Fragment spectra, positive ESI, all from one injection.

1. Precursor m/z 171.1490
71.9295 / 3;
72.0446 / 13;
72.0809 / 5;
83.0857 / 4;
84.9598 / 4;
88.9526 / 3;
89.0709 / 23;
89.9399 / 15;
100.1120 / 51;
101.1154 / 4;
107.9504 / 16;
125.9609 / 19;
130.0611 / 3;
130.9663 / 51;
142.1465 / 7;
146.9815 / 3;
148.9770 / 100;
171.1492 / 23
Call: Ion C9H19N2O+, likely [M+H]+ of C9H18N2O; structure open. Some main peaks are unassigned, so the spectrum may be mixed. Retention time: 0.1 min.

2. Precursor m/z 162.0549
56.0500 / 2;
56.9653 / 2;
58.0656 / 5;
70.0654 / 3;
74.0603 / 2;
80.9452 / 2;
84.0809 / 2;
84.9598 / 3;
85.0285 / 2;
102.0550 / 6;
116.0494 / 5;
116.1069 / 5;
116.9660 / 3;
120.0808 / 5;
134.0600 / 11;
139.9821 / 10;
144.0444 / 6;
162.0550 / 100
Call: Composition C9H8NO2+; not identified further. Retention time: 0.5 min.

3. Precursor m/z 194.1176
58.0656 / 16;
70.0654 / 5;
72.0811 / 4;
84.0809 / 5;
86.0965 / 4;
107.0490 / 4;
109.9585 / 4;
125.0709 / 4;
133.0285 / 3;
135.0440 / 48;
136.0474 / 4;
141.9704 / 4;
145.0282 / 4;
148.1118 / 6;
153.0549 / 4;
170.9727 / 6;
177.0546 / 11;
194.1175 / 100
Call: Ion C11H16NO2+, likely [M+H]+ of C11H15NO2; structure open. Estimated probability 0.80. Retention time: 0.7 min.
Assigned peaks: 194.1175 precursor; 148.1118 C10H14N+ (loss of CH2O2); 135.0440 C8H7O2+ (loss of C3H9N); 107.0490 C7H7O+ (loss of C4H9NO); 86.0965 C5H12N+; 84.0809 C5H10N+; 72.0811 C4H10N+; 70.0654 C4H8N+; 58.0656 C3H8N+

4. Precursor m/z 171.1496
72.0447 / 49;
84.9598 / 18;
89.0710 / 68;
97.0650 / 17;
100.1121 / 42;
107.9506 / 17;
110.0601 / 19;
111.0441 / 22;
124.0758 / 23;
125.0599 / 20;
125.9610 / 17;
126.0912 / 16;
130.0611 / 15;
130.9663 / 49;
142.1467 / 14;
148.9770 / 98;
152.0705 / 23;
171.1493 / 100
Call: Ion C9H19N2O+, likely [M+H]+ of C9H18N2O; structure open. Retention time: 0.9 min.

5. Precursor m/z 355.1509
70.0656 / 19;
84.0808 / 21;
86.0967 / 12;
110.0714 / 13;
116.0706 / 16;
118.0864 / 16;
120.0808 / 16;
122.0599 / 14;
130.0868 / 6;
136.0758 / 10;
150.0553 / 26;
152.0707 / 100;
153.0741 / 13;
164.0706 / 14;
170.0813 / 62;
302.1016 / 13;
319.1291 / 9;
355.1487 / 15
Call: Ion C16H23N2O7+, likely [M+H]+ of C16H22N2O7; structure open. Estimated probability 0.81. Retention time: 0.9 min.
Assigned peaks: 355.1487 precursor; 319.1291 C16H19N2O5+ (loss of 2 H2O); 302.1016 C16H16NO5+ (loss of 2 H2O + NH3); 170.0813 C8H12NO3+; 164.0706 C9H10NO2+; 152.0707 C8H10NO2+; 150.0553 C8H8NO2+; 136.0758 C8H10NO+; 130.0868 C6H12NO2+; 122.0599 C7H8NO+; 120.0808 C8H10N+; 118.0864 C5H12NO2+; 116.0706 C5H10NO2+; 86.0967 C5H12N+; 84.0808 C5H10N+; 70.0656 C4H8N+

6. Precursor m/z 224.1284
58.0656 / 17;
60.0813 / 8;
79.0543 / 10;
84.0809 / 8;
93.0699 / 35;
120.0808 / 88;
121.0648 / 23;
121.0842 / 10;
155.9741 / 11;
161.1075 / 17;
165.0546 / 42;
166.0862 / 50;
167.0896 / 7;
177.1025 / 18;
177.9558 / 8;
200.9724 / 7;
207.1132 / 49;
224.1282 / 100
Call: Composition C12H18NO3+; not identified further. A better scan would help confirm this. Estimated probability 0.94. Retention time: 1.0 min.
Assigned peaks: 224.1282 precursor; 166.0862 C9H12NO2+ (loss of C3H6O); 165.0546 C9H9O3+ (loss of C3H9N); 121.0648 C8H9O+; 120.0808 C8H10N+; 93.0699 C7H9+; 84.0809 C5H10N+; 79.0543 C6H7+; 60.0813 C3H10N+; 58.0656 C3H8N+

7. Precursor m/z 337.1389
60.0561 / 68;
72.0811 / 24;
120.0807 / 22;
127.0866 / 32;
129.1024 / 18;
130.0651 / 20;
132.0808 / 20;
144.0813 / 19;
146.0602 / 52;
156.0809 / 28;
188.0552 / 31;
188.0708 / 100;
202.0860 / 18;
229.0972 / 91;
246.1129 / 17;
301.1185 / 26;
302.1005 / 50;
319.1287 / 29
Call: Ion C16H21N2O6+, likely [M+H]+ of C16H20N2O6; structure open. Likely class: Carboxylic acids and derivatives. A better scan would help confirm this. Estimated probability 0.85. Retention time: 1.1 min.
Assigned peaks: 319.1287 C16H19N2O5+ (loss of H2O); 301.1185 C16H17N2O4+ (loss of 2 H2O); 246.1129 C14H16NO3+ (loss of C2H5NO3); 229.0972 C13H13N2O2+; 202.0860 C12H12NO2+; 188.0708 C11H10NO2+; 188.0552 C7H10NO5+; 156.0809 C11H10N+; 146.0602 C9H8NO+; 144.0813 C10H10N+; 132.0808 C9H10N+; 130.0651 C9H8N+; 129.1024 C6H13N2O+; 127.0866 C6H11N2O+; 120.0807 C8H10N+; 72.0811 C4H10N+

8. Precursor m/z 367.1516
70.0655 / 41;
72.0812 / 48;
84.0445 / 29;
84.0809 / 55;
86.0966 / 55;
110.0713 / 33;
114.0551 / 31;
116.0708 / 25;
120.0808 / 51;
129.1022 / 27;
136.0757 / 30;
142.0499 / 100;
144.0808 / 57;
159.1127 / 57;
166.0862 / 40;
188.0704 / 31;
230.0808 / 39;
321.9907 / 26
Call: Ion C17H23N2O7+, likely [M+H]+ of C17H22N2O7; structure open. Estimated probability 0.70. Retention time: 1.1 min.
Assigned peaks: 230.0808 C13H12NO3+; 188.0704 C11H10NO2+; 166.0862 C9H12NO2+; 159.1127 C7H15N2O2+; 144.0808 C10H10N+; 142.0499 C6H8NO3+; 136.0757 C8H10NO+; 129.1022 C6H13N2O+; 120.0808 C8H10N+; 116.0708 C5H10NO2+; 114.0551 C5H8NO2+; 86.0966 C5H12N+; 84.0809 C5H10N+; 84.0445 C4H6NO+; 72.0812 C4H10N+; 70.0655 C4H8N+

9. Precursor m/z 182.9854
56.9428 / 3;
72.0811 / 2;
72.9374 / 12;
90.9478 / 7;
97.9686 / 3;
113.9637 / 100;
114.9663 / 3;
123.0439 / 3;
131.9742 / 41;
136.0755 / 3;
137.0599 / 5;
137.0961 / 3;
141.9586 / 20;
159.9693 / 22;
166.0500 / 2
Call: Likely inorganic or metal-containing ion. Estimated probability 0.80. Retention time: 1.1 min.

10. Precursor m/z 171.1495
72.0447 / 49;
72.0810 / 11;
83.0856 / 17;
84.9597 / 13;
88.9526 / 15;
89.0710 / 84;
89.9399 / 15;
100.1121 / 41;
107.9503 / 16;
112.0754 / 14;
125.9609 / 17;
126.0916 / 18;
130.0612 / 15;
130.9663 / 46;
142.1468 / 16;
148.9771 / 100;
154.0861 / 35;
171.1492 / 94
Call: Ion C9H19N2O+, likely [M+H]+ of C9H18N2O; structure open. Retention time: 1.1 min.

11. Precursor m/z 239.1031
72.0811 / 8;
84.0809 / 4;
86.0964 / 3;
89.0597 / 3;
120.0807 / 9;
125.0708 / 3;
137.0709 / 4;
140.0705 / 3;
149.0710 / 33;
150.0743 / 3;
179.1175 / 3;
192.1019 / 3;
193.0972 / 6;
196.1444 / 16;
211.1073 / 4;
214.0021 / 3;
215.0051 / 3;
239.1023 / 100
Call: Ion C11H15N2O4+, likely [M+H]+ of C11H14N2O4; structure open. Estimated probability 0.78. Retention time: 1.1 min.
Assigned peaks: 239.1023 precursor; 211.1073 C10H15N2O3+ (loss of CO); 193.0972 C10H13N2O2+ (loss of CH2O2); 149.0710 C8H9N2O+ (loss of C3H6O3); 140.0705 C7H10NO2+ (loss of C4H5NO2); 137.0709 C7H9N2O+; 125.0708 C6H9N2O+; 120.0807 C8H10N+; 89.0597 C4H9O2+; 86.0964 C5H12N+; 84.0809 C5H10N+; 72.0811 C4H10N+

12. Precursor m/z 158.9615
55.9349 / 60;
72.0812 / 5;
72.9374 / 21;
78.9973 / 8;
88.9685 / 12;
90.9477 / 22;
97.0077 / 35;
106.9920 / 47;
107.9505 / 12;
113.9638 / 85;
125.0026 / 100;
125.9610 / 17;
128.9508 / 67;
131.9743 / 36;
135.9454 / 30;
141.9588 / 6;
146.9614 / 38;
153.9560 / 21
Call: Likely inorganic or metal-containing ion. Estimated probability 0.80. Retention time: 1.2 min.

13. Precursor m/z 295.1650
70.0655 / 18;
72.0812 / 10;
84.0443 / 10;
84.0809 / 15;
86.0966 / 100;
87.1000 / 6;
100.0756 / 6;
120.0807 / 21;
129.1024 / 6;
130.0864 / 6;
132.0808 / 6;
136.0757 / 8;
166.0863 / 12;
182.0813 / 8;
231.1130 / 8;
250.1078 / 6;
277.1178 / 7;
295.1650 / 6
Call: Likely H-Leu-Tyr-OH, CC(C)CC(N)C(=O)NC(Cc1ccc(O)cc1)C(=O)O or a close isomer (C15H22N2O4, [M+H]+). Likely class: Carboxylic acids and derivatives. Estimated probability 0.80. Retention time: 1.2 min.
Chance of each structure for C15H22N2O4 [M+H]+: H-Leu-Tyr-OH, CC(C)CC(N)C(=O)NC(Cc1ccc(O)cc1)C(=O)O: 0.31; Ile-Tyr, CCC(C)C(N)C(=O)NC(Cc1ccc(O)cc1)C(=O)O: 0.09; something else: 0.60
Assigned peaks: 295.1650 precursor; 250.1078 C13H16NO4+ (loss of C2H7N); 231.1130 C13H15N2O2+ (loss of C2H8O2); 182.0813 C9H12NO3+; 166.0863 C9H12NO2+; 136.0757 C8H10NO+; 132.0808 C9H10N+; 130.0864 C6H12NO2+; 129.1024 C6H13N2O+; 120.0807 C8H10N+; 100.0756 C5H10NO+; 86.0966 C5H12N+; 84.0809 C5H10N+; 84.0443 C4H6NO+; 72.0812 C4H10N+; 70.0655 C4H8N+

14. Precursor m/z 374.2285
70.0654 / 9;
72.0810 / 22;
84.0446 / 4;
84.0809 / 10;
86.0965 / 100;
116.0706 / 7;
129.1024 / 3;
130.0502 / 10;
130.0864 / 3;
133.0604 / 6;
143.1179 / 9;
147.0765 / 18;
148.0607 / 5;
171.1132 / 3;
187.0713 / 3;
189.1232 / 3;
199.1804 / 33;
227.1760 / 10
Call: Tentatively Ile-Ile-Glu, CCC(C)C(N)C(=O)NC(C(=O)NC(CCC(=O)O)C(=O)O)C(C)CC or a related isomer (C17H31N3O6, [M+H]+). Estimated probability 0.51. Retention time: 1.2 min.
Chance of each structure for C17H31N3O6 [M+H]+: Ile-Ile-Glu, CCC(C)C(N)C(=O)NC(C(=O)NC(CCC(=O)O)C(=O)O)C(C)CC: 0.16; Leu-Leu-Glu, CC(C)CC(N)C(=O)NC(CC(C)C)C(=O)NC(CCC(=O)O)C(=O)O: 0.10; Ile-Leu-Glu, CCC(C)C(N)C(=O)NC(CC(C)C)C(=O)NC(CCC(=O)O)C(=O)O: 0.07; Leu-Ile-Glu, CCC(C)C(NC(=O)C(N)CC(C)C)C(=O)NC(CCC(=O)O)C(=O)O: 0.05; something else: 0.62
Assigned peaks: 227.1760 C12H23N2O2+; 199.1804 C11H23N2O+; 148.0607 C5H10NO4+; 147.0765 C5H11N2O3+; 143.1179 C7H15N2O+; 133.0604 C4H9N2O3+; 130.0502 C5H8NO3+; 116.0706 C5H10NO2+; 86.0965 C5H12N+; 84.0809 C5H10N+; 72.0810 C4H10N+; 70.0654 C4H8N+

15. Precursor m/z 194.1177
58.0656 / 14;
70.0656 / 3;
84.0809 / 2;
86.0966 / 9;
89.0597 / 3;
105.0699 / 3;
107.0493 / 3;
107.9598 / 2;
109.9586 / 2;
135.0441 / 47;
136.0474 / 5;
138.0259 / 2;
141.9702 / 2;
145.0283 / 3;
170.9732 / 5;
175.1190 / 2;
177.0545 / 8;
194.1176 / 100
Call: Ion C11H16NO2+, likely [M+H]+ of C11H15NO2; structure open. Estimated probability 0.81. Retention time: 1.3 min.
Assigned peaks: 194.1176 precursor; 135.0441 C8H7O2+ (loss of C3H9N); 107.0493 C7H7O+ (loss of C4H9NO); 105.0699 C8H9+ (loss of C3H7NO2); 86.0966 C5H12N+; 70.0656 C4H8N+; 58.0656 C3H8N+

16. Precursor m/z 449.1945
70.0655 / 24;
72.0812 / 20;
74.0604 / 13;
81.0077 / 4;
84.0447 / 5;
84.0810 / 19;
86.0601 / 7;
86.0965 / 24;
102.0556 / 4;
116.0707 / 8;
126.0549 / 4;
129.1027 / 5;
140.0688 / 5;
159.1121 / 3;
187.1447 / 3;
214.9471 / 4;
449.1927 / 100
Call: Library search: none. Formula: undetermined. By mass alone: 129.1027 C6H13N2O+, 116.0707 C5H10NO2+, 102.0556 C4H8NO2+, 86.0965 C5H12N+, 86.0601 C4H8NO+, 84.0810 C5H10N+, 84.0447 C4H6NO+, 74.0604 C3H8NO+, 72.0812 C4H10N+, 70.0655 C4H8N+. Often a marker: 86.0965 (leucine or isoleucine immonium), 84.0810 (lysine or pipecolate immonium), 84.0447 (glutamate or glutamine fragment); isomers are possible. Retention time: 1.3 min.

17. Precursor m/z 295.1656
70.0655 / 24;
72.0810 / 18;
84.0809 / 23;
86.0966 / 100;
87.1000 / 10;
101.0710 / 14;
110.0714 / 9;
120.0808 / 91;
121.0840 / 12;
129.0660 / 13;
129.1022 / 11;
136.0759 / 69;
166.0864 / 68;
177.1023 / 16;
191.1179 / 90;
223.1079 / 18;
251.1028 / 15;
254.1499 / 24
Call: Likely H-Tyr-Leu-OH, CC(C)CC(NC(=O)C(N)Cc1ccc(O)cc1)C(=O)O or a close isomer (C15H22N2O4, [M+H]+). Likely class: Carboxylic acids and derivatives. Estimated probability 0.74. Retention time: 1.4 min.
Assigned peaks: 254.1499 C14H22O4+•; 251.1028 C12H15N2O4+ (loss of C3H8); 223.1079 C11H15N2O3+ (loss of C4H8O); 191.1179 C11H15N2O+; 177.1023 C10H13N2O+; 166.0864 C9H12NO2+; 136.0759 C8H10NO+; 129.1022 C6H13N2O+; 129.0660 C5H9N2O2+; 120.0808 C8H10N+; 101.0710 C4H9N2O+; 86.0966 C5H12N+; 84.0809 C5H10N+; 72.0810 C4H10N+; 70.0655 C4H8N+

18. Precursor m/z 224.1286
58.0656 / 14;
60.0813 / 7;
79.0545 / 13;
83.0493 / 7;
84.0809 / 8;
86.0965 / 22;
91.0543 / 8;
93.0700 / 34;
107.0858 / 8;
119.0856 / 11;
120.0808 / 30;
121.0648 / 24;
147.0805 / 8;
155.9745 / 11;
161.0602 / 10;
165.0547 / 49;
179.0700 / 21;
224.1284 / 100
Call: Tentative composition C12H18NO3+. Estimated probability 0.52. Retention time: 1.4 min.
Assigned peaks: 224.1284 precursor; 179.0700 C10H11O3+ (loss of C2H7N); 165.0547 C9H9O3+ (loss of C3H9N); 161.0602 C10H9O2+ (loss of C2H9NO); 147.0805 C10H11O+ (loss of C2H7NO2); 121.0648 C8H9O+; 120.0808 C8H10N+; 119.0856 C9H11+; 107.0858 C8H11+; 93.0700 C7H9+; 91.0543 C7H7+; 86.0965 C5H12N+; 84.0809 C5H10N+; 83.0493 C5H7O+; 79.0545 C6H7+; 60.0813 C3H10N+; 58.0656 C3H8N+

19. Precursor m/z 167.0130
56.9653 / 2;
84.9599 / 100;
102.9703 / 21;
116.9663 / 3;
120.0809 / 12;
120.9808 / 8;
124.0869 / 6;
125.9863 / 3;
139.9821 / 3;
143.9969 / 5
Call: Probably not a sample metabolite as such: calcium adduct ion, CaC5H7N2O2+. Estimated probability 0.86. Retention time: 1.5 min.

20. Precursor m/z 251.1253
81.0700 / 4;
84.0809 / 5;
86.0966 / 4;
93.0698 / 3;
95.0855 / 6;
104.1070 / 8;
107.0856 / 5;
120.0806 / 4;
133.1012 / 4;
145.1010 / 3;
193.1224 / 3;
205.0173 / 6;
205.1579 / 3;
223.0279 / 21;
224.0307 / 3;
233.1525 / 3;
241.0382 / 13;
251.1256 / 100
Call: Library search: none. Formula: undetermined. By mass alone: 120.0806 C8H10N+, 107.0856 C8H11+, 104.1070 C5H14NO+, 95.0855 C7H11+, 93.0698 C7H9+, 86.0966 C5H12N+, 84.0809 C5H10N+, 81.0700 C6H9+. Often a marker: 120.0806 (phenylalanine immonium), 104.1070 (choline), 86.0966 (leucine or isoleucine immonium); isomers are possible. Retention time: 2.3 min.

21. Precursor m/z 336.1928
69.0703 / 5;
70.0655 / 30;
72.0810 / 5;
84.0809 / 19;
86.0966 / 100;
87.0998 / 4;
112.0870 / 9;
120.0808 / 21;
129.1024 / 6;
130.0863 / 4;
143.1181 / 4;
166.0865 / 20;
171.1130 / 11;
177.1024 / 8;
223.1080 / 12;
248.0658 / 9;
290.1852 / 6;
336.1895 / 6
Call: Tentatively Leu-Gly-Phe, CC(C)CC(N)C(=O)NCC(=O)NC(Cc1ccccc1)C(=O)O or a related isomer (C17H25N3O4, [M+H]+). Estimated probability 0.51. Retention time: 2.3 min.
Chance of each structure for C17H25N3O4 [M+H]+: Leu-Gly-Phe, CC(C)CC(N)C(=O)NCC(=O)NC(Cc1ccccc1)C(=O)O: 0.14; Ile-Gly-Phe, CCC(C)C(N)C(=O)NCC(=O)NC(Cc1ccccc1)C(=O)O: 0.06; Gly-Leu-Phe, CC(C)CC(NC(=O)CN)C(=O)NC(Cc1ccccc1)C(=O)O: 0.05; something else: 0.75
Assigned peaks: 336.1895 precursor; 290.1852 C16H24N3O2+ (loss of CH2O2); 223.1080 C11H15N2O3+; 177.1024 C10H13N2O+; 171.1130 C8H15N2O2+; 166.0865 C9H12NO2+; 129.1024 C6H13N2O+; 120.0808 C8H10N+; 112.0870 C5H10N3+; 86.0966 C5H12N+; 84.0809 C5H10N+; 72.0810 C4H10N+; 70.0655 C4H8N+; 69.0703 C5H9+

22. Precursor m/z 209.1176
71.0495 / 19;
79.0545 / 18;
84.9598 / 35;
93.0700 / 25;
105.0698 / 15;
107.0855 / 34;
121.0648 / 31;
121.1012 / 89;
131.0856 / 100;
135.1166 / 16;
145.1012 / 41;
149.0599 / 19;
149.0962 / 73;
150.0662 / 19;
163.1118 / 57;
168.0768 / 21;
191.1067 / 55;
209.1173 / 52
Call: Tentatively 12-hydroxyjasmonic acid, O=C(O)CC1CCC(=O)C1CC=CCCO or a related isomer (C12H18O4, [M+H-H2O]+). Estimated probability 0.63. Retention time: 2.3 min.
Chance of each structure for C12H18O4 [M+H-H2O]+: 12-hydroxyjasmonic acid, O=C(O)CC1CCC(=O)C1CC=CCCO: 0.22; 4'-hydroxyjasmonic acid, CC(O)C=CCC1C(=O)CCC1CC(=O)O: 0.06; something else: 0.72
Assigned peaks: 209.1173 precursor; 191.1067 C12H15O2+ (loss of H2O); 163.1118 C11H15O+ (loss of CH2O2); 149.0962 C10H13O+ (loss of C2H4O2); 149.0599 C9H9O2+ (loss of C3H8O); 145.1012 C11H13+ (loss of CH2O2 + H2O); 135.1166 C10H15+ (loss of C2H2O3); 131.0856 C10H11+ (loss of C2H6O3); 121.1012 C9H13+ (loss of C3H4O3); 121.0648 C8H9O+ (loss of C4H8O2); 107.0855 C8H11+; 105.0698 C8H9+; 93.0700 C7H9+; 79.0545 C6H7+; 71.0495 C4H7O+

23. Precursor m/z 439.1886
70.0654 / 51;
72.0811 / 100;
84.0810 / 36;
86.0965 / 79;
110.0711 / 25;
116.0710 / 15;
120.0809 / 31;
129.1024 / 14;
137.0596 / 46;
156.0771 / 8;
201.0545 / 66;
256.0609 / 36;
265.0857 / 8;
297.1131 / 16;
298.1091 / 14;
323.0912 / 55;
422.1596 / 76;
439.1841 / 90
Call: Tentative composition C24H27N2O6+. A better scan would help confirm this. Estimated probability 0.51. Retention time: 2.7 min.
Assigned peaks: 439.1841 precursor; 422.1596 C24H24NO6+ (loss of NH3); 323.0912 C19H15O5+; 298.1091 C17H16NO4+; 297.1131 C18H17O4+; 265.0857 C17H13O3+; 256.0609 C14H10NO4+; 201.0545 C12H9O3+; 137.0596 C8H9O2+; 129.1024 C6H13N2O+; 120.0809 C8H10N+; 116.0710 C5H10NO2+; 86.0965 C5H12N+; 84.0810 C5H10N+; 72.0811 C4H10N+; 70.0654 C4H8N+

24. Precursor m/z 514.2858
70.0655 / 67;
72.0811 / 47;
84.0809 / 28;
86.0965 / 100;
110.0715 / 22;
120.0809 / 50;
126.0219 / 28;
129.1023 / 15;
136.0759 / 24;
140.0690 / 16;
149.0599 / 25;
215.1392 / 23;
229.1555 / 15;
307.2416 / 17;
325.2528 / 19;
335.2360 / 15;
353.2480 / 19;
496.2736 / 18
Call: Tentative composition C26H44NO7S+. A better scan would help confirm this. Estimated probability 0.55. Retention time: 2.7 min.
Assigned peaks: 496.2736 C26H42NO6S+ (loss of H2O); 353.2480 C24H33O2+; 335.2360 C24H31O+; 325.2528 C23H33O+; 307.2416 C23H31+; 149.0599 C9H9O2+; 136.0759 C8H10NO+; 126.0219 C2H8NO3S+; 120.0809 C8H10N+; 86.0965 C5H12N+; 84.0809 C5H10N+; 72.0811 C4H10N+; 70.0655 C4H8N+

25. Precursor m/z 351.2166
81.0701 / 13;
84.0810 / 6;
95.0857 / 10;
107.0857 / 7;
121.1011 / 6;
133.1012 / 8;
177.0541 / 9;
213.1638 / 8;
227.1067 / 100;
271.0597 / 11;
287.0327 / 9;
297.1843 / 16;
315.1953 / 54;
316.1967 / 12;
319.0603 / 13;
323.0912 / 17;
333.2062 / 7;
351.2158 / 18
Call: Ion C20H31O5+, likely [M+H]+ of C20H30O5; structure open. Some main peaks are unassigned, so the spectrum may be mixed. Retention time: 3.1 min.

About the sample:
Source: Mus musculus
Mass spectrometer: Q Exactive
Study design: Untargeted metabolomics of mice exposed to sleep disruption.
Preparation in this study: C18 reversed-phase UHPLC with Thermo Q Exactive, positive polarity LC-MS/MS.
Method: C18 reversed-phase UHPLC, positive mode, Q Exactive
Treatment: sleep disruption (group not specified)
Strain: C57BL/6N
Dataset: ONR MouseStudy
Tags: Sleep disruption
